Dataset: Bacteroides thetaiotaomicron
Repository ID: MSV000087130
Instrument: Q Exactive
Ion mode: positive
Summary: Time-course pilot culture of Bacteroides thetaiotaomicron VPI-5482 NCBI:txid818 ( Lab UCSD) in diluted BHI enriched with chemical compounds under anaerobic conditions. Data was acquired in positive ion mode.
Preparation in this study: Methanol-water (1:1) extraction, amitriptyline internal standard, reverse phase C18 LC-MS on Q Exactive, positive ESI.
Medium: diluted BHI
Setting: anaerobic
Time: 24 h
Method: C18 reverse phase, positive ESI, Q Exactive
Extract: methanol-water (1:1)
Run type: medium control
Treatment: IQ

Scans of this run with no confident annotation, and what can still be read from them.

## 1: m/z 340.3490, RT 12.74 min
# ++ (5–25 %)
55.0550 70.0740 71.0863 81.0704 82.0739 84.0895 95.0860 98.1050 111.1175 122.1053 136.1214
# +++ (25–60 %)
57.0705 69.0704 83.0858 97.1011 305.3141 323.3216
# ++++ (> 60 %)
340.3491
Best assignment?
Precursor loses NH3 to 323.3216. By mass alone: 111.1175 C8H15+, 97.1011 C7H13+, 95.0860 C7H11+, 83.0858 C6H11+, 71.0863 C5H11+, 69.0704 C5H9+, 57.0705 C4H9+, 55.0550 C4H7+. No confident formula. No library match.

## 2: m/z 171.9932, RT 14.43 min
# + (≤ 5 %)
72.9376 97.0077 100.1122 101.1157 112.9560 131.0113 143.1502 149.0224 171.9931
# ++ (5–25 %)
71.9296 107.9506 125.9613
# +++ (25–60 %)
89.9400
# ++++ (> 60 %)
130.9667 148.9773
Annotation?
Likely inorganic or metal-containing ion.

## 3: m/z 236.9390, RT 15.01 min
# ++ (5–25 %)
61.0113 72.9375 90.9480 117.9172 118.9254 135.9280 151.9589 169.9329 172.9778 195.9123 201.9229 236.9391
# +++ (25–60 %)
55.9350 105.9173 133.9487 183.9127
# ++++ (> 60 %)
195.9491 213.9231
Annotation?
Likely inorganic or metal-containing ion.
